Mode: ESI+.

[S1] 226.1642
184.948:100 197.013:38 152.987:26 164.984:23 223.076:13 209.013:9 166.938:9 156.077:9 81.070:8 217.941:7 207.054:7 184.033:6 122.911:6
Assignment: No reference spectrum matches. No formula scored well. Low-mass fragments fit 81.070 C6H9+. Elutes at 68 s.

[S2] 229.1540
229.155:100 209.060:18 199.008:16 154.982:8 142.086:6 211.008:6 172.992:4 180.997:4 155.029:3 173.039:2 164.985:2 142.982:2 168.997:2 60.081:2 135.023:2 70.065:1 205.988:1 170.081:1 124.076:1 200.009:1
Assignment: Composition C11H21N2O3+; not identified further. This scan alone may not settle the call. Elutes at 68 s.

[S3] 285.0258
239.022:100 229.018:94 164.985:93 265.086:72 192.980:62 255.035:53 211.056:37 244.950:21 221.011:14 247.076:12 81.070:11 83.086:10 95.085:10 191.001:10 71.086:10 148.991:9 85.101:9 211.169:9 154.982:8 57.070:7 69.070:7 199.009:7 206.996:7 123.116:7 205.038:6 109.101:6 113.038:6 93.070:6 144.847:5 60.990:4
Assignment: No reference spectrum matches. No formula scored well. Precursor loses CH2O2 to 239.022, CH2O2 + H2O to 221.011. Low-mass fragments fit 93.070 C7H9+, 83.086 C6H11+, 81.070 C6H9+, 71.086 C5H11+, 69.070 C5H9+, 57.070 C4H9+. Elutes at 70 s.

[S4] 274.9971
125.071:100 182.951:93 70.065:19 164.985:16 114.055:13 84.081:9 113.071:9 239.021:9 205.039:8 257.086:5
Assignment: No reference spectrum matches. No formula scored well. Low-mass fragments fit 70.065 C4H8N+. Elutes at 70 s.

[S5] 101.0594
55.055:100[C4H7+] 57.034:55[C3H5O+] 101.060:47[precursor] 59.049:41[C3H7O+] 83.049:31[C5H7O+] 56.050:16 83.086:14 55.018:12[C3H3O+] 60.045:8 73.076:8 58.065:7 73.028:7[C3H5O2+] 59.061:6 72.044:6 56.965:5 85.028:5[C4H5O2+]
Assignment: Ion C5H9O2+, likely [M+H]+ of C5H8O2; structure open. Elutes at 70 s.
Chance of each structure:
  3-Hydroxy-2-methyl-[S-(R,R)]-butanoic acid, CC(O)C(C)C(=O)O as [M+H-H2O]+, p=7%
  5-valerolactone, O=C1CCCCO1 as [M+H]+, p=5%
  CCC(=O)C(C)=O as [M+H]+, p=4%
  Coffee furanone, CC1OCCC1=O as [M+H]+, p=3%
  none of these, p=81%

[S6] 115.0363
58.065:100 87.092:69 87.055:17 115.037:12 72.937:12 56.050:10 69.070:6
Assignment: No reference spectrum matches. No formula scored well. Elutes at 71 s.

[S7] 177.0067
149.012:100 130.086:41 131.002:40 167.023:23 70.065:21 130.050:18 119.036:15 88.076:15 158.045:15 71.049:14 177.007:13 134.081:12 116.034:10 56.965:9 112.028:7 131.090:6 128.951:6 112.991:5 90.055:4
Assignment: Reads as metal adduct ion. Elutes at 75 s.

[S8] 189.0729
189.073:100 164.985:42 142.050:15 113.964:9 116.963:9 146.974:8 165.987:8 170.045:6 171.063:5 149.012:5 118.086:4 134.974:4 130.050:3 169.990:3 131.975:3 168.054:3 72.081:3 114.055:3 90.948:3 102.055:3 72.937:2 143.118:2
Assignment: Composition C6H14NaO5+; not identified further. This ion alone may not settle the call. Elutes at 77 s.

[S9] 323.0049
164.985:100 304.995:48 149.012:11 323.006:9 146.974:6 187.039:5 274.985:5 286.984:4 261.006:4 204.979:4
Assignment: Reads as iron adduct ion (FeC9H15O9+). Elutes at 78 s.

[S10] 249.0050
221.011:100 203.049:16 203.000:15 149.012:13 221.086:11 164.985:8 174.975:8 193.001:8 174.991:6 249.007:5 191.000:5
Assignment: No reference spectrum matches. Ranked ion formulas (unconfirmed): C11H6ClN2O3+ (score 0.12, explains 41%). Precursor loses CO to 221.011, CH2O2 to 203.000. Elutes at 79 s.

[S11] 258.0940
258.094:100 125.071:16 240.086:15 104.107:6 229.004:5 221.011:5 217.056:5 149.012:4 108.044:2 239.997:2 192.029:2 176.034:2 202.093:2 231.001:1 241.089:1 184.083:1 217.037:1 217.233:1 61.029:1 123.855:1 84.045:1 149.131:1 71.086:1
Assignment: Composition C9H17NNaO6+; not identified further. This ion alone may not settle the call. Elutes at 82 s.

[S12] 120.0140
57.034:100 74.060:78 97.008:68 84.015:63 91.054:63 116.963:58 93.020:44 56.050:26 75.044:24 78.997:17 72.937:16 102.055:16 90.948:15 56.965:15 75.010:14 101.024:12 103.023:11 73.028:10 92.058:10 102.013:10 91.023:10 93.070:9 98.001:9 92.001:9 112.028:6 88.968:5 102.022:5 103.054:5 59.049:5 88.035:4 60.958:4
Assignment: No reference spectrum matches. No formula scored well. Elutes at 82 s.

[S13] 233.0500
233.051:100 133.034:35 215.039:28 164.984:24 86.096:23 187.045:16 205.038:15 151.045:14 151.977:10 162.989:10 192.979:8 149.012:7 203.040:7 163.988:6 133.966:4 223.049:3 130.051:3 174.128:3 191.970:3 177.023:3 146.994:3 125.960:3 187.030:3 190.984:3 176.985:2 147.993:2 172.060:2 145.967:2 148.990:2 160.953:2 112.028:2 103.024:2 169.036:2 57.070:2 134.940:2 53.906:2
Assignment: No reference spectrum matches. No formula scored well. Precursor loses H2O to 215.039, CH2O to 203.040, CH2O2 to 187.045. Low-mass fragments fit 57.070 C4H9+. Elutes at 82 s.

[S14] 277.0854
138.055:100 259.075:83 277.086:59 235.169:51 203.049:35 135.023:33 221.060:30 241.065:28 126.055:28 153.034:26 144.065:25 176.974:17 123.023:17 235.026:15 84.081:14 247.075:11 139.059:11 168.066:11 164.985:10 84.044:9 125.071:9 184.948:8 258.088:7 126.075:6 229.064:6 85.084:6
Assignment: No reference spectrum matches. No formula scored well. Precursor loses H2O to 259.075, CH2O to 247.075, 2 H2O to 241.065. Low-mass fragments fit 168.066 C8H10NO3+, 144.065 C6H10NO3+, 138.055 C7H8NO2+, 126.055 C6H8NO2+, 125.071 C6H9N2O+, 84.081 C5H10N+, 84.044 C4H6NO+. Elutes at 83 s.

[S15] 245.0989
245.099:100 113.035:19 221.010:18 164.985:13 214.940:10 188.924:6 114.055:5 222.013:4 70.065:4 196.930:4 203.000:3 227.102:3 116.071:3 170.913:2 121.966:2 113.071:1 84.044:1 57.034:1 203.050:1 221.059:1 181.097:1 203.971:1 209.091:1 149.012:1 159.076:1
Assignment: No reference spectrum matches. No formula scored well. Low-mass fragments fit 113.071 C5H9N2O+, 84.044 C4H6NO+, 57.034 C3H5O+. Elutes at 84 s.

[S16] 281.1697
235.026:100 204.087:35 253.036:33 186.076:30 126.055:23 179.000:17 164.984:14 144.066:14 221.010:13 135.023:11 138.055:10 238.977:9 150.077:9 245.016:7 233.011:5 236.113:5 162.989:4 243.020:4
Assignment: Ion C11H25N2O6+, likely [M+NH4]+ of C11H21NO6; structure open. Some main peaks are unassigned, so the spectrum may be mixed. Elutes at 85 s.

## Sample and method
Organism: Ursus arctos
Instrument: Q Exactive
This injection: method: LC-MS/MS, Q Exactive, DDA; material: feces; extract: 50% methanol
Data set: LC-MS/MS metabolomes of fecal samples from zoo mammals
